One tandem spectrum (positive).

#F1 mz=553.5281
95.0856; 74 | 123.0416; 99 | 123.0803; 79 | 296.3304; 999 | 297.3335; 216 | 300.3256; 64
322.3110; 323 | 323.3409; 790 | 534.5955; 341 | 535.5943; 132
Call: Low-mass fragments fit 95.0856 C7H11+. No confident formula. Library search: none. Elutes at 2222 s.

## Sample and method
Organism or sample type: Homo sapiens
Acquired on: LTQ Orbitrap Velos
Preparation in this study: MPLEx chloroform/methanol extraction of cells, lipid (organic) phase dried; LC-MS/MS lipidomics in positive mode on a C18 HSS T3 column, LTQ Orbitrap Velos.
Material: primary lung fibroblasts
Treatment: mock infection (control)
Method: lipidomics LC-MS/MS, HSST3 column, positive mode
Time: 48 h
Title: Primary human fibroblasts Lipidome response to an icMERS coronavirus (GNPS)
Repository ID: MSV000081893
